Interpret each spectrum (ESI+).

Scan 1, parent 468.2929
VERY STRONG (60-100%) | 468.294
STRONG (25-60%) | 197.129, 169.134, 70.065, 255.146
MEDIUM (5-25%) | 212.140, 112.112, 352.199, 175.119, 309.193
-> Ion C21H38N7O5+, likely [M+H]+ of C21H37N7O5; structure open. RT 96 s.
Peaks: 70.065 C4H8N+; 112.112 C7H14N+; 169.134 C9H17N2O+; 175.119 C6H15N4O2+; 197.129 C10H17N2O2+; 212.140 C10H18N3O2+; 255.146 C11H19N4O3+; 309.193 C15H25N4O3+; 352.199 C16H26N5O4+; 468.294 C21H38N7O5+ (precursor)

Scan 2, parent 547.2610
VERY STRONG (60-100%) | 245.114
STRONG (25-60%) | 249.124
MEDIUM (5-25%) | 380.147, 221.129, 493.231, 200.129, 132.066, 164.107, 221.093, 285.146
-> By mass alone: 164.107 C10H14NO+, 132.066 C5H10NO3+. Tentative formulas, best first: C23H39N4O11+ (score 0.11, explains 91%). RT 96 s.

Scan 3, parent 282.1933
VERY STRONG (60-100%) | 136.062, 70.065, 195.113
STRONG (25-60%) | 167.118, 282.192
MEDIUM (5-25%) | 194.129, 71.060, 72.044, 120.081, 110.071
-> Tentative formulas, best first: C13H24N5O2+ (score 0.75, explains 97%). The first would be C13H23N5O2 as [M+H]+. If C13H24N5O2+: fragments: 195.113 C10H15N2O2+, 194.129 C10H16N3O+, 167.118 C9H15N2O+, 136.062 C5H6N5+, 120.081 C8H10N+, 110.071 C5H8N3+, 72.044 C3H6NO+, 71.060 C3H7N2+, 70.065 C4H8N+. RT 97 s.

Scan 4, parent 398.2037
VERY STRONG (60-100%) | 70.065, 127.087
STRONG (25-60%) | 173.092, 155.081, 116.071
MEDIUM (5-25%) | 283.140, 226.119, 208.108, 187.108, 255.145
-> [M+H]+ of C17H27N5O6; probably CC(NC(=O)C1CCCN1C(=O)CN)C(=O)NCC(=O)N1CCCC1C(=O)O or a near isomer. Class: Polypeptides. RT 98 s.
Peaks: 70.065 C4H8N+; 116.071 C5H10NO2+; 127.087 C6H11N2O+; 155.081 C7H11N2O2+; 173.092 C7H13N2O3+; 187.108 C8H15N2O3+; 208.108 C10H14N3O2+; 226.119 C10H16N3O3+; 255.145 C11H19N4O3+; 283.140 C12H19N4O4+
Ranked candidates for C17H27N5O6 [M+H]+: CC(NC(=O)C1CCCN1C(=O)CN)C(=O)NCC(=O)N1CCCC1C(=O)O: 78%; something else: 22%

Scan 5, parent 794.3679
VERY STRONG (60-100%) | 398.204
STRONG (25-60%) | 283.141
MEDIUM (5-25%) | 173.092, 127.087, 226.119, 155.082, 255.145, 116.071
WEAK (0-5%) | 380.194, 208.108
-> By mass alone: 173.092 C7H13N2O3+, 155.082 C7H11N2O2+, 127.087 C6H11N2O+, 116.071 C5H10NO2+. RT 98 s.

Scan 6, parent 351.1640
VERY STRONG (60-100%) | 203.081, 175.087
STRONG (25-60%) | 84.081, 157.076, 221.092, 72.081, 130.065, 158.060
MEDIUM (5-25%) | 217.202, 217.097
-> Ion C14H24N4NaO5+, likely [M+Na]+ of C14H24N4O5; structure open. Class: Polypeptides. A better scan would help confirm this. RT 98 s.
Peaks: 72.081 C4H10N+; 84.081 C5H10N+; 130.065 C9H8N+; 157.076 C10H9N2+; 158.060 C10H8NO+; 175.087 C10H11N2O+; 203.081 C11H11N2O2+; 217.097 C12H13N2O2+; 221.092 C11H13N2O3+
Ranked candidates for C14H24N4O5 [M+Na]+: CC(C)C(NC(=O)C1CCCN1C(=O)CN)C(=O)NCC(=O)O (in silico): 15%; CC(C)C(NC(=O)CNC(=O)C1CCCN1)C(=O)NCC(=O)O (in silico): 3%; something else: 82%

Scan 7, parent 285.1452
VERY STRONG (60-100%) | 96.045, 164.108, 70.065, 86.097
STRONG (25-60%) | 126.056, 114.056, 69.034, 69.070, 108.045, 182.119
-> Best ion formula, uncertain: C13H21N2O5+. This ion alone may not settle the call. RT 98 s.
Peaks: 69.034 C4H5O+; 69.070 C5H9+; 70.065 C4H8N+; 86.097 C5H12N+; 96.045 C5H6NO+; 108.045 C6H6NO+; 114.056 C5H8NO2+; 126.056 C6H8NO2+

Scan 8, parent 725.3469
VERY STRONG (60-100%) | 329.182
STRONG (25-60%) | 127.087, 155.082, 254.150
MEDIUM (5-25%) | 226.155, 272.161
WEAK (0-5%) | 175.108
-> By mass alone: 155.082 C7H11N2O2+, 127.087 C6H11N2O+. Tentative formulas, best first: C30H53N4O16+ (score 0.13, explains 100%). RT 99 s.

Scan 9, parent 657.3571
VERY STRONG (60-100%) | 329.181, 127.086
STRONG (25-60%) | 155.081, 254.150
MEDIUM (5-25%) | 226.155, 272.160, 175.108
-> Ion C28H49N8O10+, likely [2M+H]+ of C14H24N4O5; structure open. This ion alone may not settle the call. RT 99 s.
Peaks: 127.086 C6H11N2O+; 155.081 C7H11N2O2+; 175.108 C7H15N2O3+; 226.155 C11H20N3O2+; 254.150 C12H20N3O3+; 272.160 C12H22N3O4+

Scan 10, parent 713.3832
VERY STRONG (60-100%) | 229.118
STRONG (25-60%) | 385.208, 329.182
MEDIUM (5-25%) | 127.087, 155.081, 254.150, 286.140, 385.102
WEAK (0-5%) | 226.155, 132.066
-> By mass alone: 155.081 C7H11N2O2+, 127.087 C6H11N2O+. RT 99 s.

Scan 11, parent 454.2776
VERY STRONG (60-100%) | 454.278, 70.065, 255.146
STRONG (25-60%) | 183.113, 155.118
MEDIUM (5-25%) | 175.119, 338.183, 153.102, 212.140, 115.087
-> Ion C20H36N7O5+, likely [M+H]+ of C20H35N7O5; structure open. RT 100 s.
Peaks: 70.065 C4H8N+; 115.087 C5H11N2O+; 153.102 C8H13N2O+; 155.118 C8H15N2O+; 175.119 C6H15N4O2+; 183.113 C9H15N2O2+; 212.140 C10H18N3O2+; 255.146 C11H19N4O3+; 338.183 C15H24N5O4+; 454.278 C20H36N7O5+ (precursor)

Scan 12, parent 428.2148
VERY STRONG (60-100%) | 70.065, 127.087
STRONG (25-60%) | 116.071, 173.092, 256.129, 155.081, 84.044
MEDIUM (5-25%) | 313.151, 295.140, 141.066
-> Ion C18H30N5O7+, likely [M+H]+ of C18H29N5O7; structure open. RT 100 s.
Peaks: 70.065 C4H8N+; 84.044 C4H6NO+; 116.071 C5H10NO2+; 127.087 C6H11N2O+; 141.066 C6H9N2O2+; 155.081 C7H11N2O2+; 173.092 C7H13N2O3+; 256.129 C11H18N3O4+; 295.140 C13H19N4O4+; 313.151 C13H21N4O5+
Ranked candidates for C18H29N5O7 [M+H]+: CC(O)C(NC(=O)C1CCCN1C(=O)CN)C(=O)NCC(=O)N1CCCC1C(=O)O (in silico): 18%; something else: 82%

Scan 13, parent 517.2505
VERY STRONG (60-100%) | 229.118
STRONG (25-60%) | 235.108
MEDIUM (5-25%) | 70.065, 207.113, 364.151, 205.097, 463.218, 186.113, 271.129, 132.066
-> Neutral losses: 3 H2O to 463.218. By mass alone: 132.066 C5H10NO3+, 70.065 C4H8N+. Tentative formulas, best first: C22H37N4O10+ (score 0.24, explains 100%). RT 101 s.

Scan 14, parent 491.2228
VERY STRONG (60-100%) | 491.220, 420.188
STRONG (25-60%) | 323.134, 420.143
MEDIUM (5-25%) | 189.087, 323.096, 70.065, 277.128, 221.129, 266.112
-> Tentatively CC(NC(=O)C1CCCN1C(=O)CNC(=O)C(C)NC(=O)C1CCCN1C(=O)CN)C(=O)O or a related isomer (C20H32N6O7, [M+Na]+). Class: Polypeptides. This ion alone may not settle the call. RT 102 s.
Peaks: 70.065 C4H8N+; 189.087 C7H13N2O4+; 221.129 C12H17N2O2+; 323.096 C11H16N4NaO6+; 420.188 C19H26N5O6+ (loss of CH6NNaO); 491.220 C20H32N6NaO7+ (precursor)

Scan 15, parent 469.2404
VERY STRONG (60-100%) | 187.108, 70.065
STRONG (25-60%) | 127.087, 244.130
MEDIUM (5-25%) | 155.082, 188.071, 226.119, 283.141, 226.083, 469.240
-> Tentatively CC(NC(=O)C1CCCN1C(=O)CNC(=O)C(C)NC(=O)C1CCCN1C(=O)CN)C(=O)O or a related isomer (C20H32N6O7, [M+H]+). Class: Polypeptides. RT 102 s.
Peaks: 70.065 C4H8N+; 127.087 C6H11N2O+; 155.082 C7H11N2O2+; 187.108 C8H15N2O3+; 188.071 C11H10NO2+; 226.083 C9H12N3O4+; 226.119 C10H16N3O3+; 244.130 C10H18N3O4+; 283.141 C12H19N4O4+; 469.240 C20H33N6O7+ (precursor)
Ranked candidates for C20H32N6O7 [M+H]+: CC(NC(=O)C1CCCN1C(=O)CNC(=O)C(C)NC(=O)C1CCCN1C(=O)CN)C(=O)O: 66%; something else: 34%

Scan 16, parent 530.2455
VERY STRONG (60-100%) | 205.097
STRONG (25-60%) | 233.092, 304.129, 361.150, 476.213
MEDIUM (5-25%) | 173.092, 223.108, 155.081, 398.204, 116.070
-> Neutral losses: 3 H2O to 476.213. By mass alone: 173.092 C7H13N2O3+, 155.081 C7H11N2O2+, 116.070 C5H10NO2+. RT 102 s.

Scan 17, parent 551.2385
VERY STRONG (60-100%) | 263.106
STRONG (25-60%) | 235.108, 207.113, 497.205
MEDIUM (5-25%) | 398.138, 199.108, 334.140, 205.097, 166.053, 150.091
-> Neutral losses: 3 H2O to 497.205. By mass alone: 150.091 C9H12NO+. RT 103 s.

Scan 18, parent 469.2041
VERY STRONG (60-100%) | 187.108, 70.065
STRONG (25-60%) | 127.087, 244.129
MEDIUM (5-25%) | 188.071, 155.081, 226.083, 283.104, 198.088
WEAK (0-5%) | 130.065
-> Best ion formula, uncertain: C19H29N6O8+. RT 103 s.
Peaks: 70.065 C4H8N+; 127.087 C6H11N2O+; 130.065 C9H8N+; 155.081 C7H11N2O2+; 187.108 C8H15N2O3+; 188.071 C11H10NO2+; 198.088 C8H12N3O3+; 226.083 C9H12N3O4+; 244.129 C10H18N3O4+; 283.104 C11H15N4O5+

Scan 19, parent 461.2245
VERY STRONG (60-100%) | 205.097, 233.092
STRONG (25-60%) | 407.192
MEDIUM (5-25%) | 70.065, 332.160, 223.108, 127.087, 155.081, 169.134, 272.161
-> Neutral losses: 3 H2O to 407.192. By mass alone: 169.134 C9H17N2O+, 155.081 C7H11N2O2+, 127.087 C6H11N2O+, 70.065 C4H8N+. RT 103 s.

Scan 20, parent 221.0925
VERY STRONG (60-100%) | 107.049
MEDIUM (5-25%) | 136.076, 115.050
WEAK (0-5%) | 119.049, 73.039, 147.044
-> [M+H]+ of C11H12N2O3; probably O=C1CNC(=O)C(Cc2ccc(O)cc2)N1 or a near isomer. RT 103 s.
Peaks: 107.049 C7H7O+; 115.050 C4H7N2O2+; 136.076 C8H10NO+ (loss of C3H3NO2)
Ranked candidates for C11H12N2O3 [M+H]+: O=C1CNC(=O)C(Cc2ccc(O)cc2)N1: 71%; 5-[(4-hydroxyphenyl)methyl]-1,3-diazinane-2,4-dione, O=C1NCC(Cc2ccc(O)cc2)C(=O)N1: 3%; something else: 26%

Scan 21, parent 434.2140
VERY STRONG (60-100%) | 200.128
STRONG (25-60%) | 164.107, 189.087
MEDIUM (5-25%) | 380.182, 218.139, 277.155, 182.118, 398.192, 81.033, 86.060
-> Ion C18H32N3O9+, likely [M+H]+ of C18H31N3O9; structure open. Class: Carboxylic acids and derivatives. RT 104 s.
Peaks: 81.033 C5H5O+; 86.060 C4H8NO+; 164.107 C10H14NO+; 182.118 C10H16NO2+; 189.087 C7H13N2O4+; 200.128 C10H18NO3+; 218.139 C10H20NO4+; 277.155 C15H21N2O3+; 380.182 C18H26N3O6+ (loss of 3 H2O); 398.192 C18H28N3O7+ (loss of 2 H2O)

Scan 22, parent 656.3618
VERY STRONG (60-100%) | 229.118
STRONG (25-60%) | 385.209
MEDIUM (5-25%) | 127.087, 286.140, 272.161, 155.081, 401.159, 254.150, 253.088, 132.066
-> By mass alone: 155.081 C7H11N2O2+, 132.066 C5H10NO3+, 127.087 C6H11N2O+. RT 104 s.

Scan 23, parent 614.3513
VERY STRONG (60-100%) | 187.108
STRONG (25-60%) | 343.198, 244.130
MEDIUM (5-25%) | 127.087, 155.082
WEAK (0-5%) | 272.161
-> By mass alone: 155.082 C7H11N2O2+, 127.087 C6H11N2O+. RT 105 s.

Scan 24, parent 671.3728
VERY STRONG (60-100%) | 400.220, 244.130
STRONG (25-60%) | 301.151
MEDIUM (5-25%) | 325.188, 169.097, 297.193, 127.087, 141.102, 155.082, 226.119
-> By mass alone: 169.097 C8H13N2O2+, 155.082 C7H11N2O2+, 141.102 C7H13N2O+, 127.087 C6H11N2O+. RT 105 s.

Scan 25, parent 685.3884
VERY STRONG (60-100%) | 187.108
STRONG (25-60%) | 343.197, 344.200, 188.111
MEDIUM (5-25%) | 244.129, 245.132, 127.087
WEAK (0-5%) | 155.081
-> Best ion formula, uncertain: C30H53N8O10+. RT 106 s.
Peaks: 127.087 C6H11N2O+; 155.081 C7H11N2O2+; 187.108 C8H15N2O3+; 244.129 C10H18N3O4+
Ranked candidates for C15H26N4O5 [2M+H]+: CC(NC(=O)C1CCCN1C(=O)CNC(=O)C(N)C(C)C)C(=O)O (in silico): 22%; something else: 78%

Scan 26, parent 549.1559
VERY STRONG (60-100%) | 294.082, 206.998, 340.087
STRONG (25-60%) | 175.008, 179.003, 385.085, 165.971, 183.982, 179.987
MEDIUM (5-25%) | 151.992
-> Unknown. RT 106 s.

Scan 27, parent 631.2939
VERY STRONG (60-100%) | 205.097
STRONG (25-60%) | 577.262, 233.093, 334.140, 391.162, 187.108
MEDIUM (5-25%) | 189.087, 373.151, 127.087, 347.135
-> Neutral losses: 3 H2O to 577.262. By mass alone: 127.087 C6H11N2O+. Tentative formulas, best first: C26H43N6O12+ (score 0.09, explains 97%). RT 107 s.

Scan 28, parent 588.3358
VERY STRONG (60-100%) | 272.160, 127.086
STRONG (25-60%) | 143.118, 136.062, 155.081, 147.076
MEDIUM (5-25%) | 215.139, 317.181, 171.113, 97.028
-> By mass alone: 171.113 C8H15N2O2+, 155.081 C7H11N2O2+, 147.076 C5H11N2O3+, 143.118 C7H15N2O+, 136.062 C5H6N5+, 127.086 C6H11N2O+, 97.028 C5H5O2+. RT 107 s.

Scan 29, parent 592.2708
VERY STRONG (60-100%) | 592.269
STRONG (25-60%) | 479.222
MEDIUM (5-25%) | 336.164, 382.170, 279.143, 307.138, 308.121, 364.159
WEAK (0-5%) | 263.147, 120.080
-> Ion C24H39N7NaO9+, likely [M+Na]+ of C24H39N7O9; structure open. This ion alone may not settle the call. RT 108 s.
Peaks: 120.080 C8H10N+; 279.143 C11H20N4NaO3+; 382.170 C14H25N5NaO6+; 479.222 C19H32N6NaO7+; 592.269 C24H39N7NaO9+ (precursor)

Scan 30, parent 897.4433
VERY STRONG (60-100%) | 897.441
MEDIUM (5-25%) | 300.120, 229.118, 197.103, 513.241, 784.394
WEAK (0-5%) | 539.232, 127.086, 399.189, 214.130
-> Best ion formula, uncertain: C40H62N10NaO12+. This ion alone may not settle the call. RT 109 s.
Peaks: 127.086 C6H11N2O+; 197.103 C8H13N4O2+; 214.130 C8H16N5O2+; 229.118 C10H17N2O4+; 784.394 C35H55N9NaO10+; 897.441 C40H62N10NaO12+ (precursor)

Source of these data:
Species: Burkholderia
Instrument: Orbitrap ID-X
Preparation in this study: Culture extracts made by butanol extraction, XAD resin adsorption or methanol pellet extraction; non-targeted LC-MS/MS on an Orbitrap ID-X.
Sample: method: Orbitrap ID-X LC-MS/MS; medium: 2S4G; extract: butanol
Dataset: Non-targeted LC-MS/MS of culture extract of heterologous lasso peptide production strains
